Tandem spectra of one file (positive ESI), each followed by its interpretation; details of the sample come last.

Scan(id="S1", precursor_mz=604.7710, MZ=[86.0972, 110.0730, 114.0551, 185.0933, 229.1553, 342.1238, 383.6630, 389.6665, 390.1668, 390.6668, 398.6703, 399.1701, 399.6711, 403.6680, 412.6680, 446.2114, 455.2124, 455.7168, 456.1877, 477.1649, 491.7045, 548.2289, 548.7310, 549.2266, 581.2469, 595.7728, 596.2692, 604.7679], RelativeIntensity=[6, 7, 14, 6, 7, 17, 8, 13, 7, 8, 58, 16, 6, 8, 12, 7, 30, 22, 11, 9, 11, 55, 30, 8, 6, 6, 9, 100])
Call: Small ions: 114.0551 C5H8NO2+, 86.0972 C5H12N+. No confident formula. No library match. RT = 4.2 min

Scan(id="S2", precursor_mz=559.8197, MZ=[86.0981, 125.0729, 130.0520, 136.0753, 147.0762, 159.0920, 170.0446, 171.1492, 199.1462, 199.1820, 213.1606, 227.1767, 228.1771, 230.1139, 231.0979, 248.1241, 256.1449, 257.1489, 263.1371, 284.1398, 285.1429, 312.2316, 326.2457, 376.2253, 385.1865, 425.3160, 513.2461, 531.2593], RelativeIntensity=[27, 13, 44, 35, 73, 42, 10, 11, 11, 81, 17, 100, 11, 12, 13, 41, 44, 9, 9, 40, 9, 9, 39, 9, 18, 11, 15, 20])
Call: Small ions: 147.0762 C5H11N2O3+. No confident formula. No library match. RT = 4.2 min

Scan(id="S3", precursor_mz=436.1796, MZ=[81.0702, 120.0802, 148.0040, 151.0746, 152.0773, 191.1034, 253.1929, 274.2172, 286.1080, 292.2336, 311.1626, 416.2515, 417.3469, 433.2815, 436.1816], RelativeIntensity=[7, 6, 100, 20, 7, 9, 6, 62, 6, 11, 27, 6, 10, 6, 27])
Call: C20H31NNaO6S+; most likely C20H31NO6S as [M+Na]+. No structure assigned. This ion alone may not settle the call. Estimated probability 0.70. RT = 4.2 min.
Annotated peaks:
436.1816: C20H31NNaO6S+ precursor
311.1626: C18H24NaO3+ loss of C2H7NO3S
286.1080: C11H21NNaO4S+ loss of C9H10O2
274.2172: C18H28NO+ loss of C2H3NaO5S
191.1034: C10H16NaO2+
151.0746: C9H11O2+
120.0802: C8H10N+
81.0702: C6H9+

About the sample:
Organism: Mus musculus
Mass spectrometer: impact
Method: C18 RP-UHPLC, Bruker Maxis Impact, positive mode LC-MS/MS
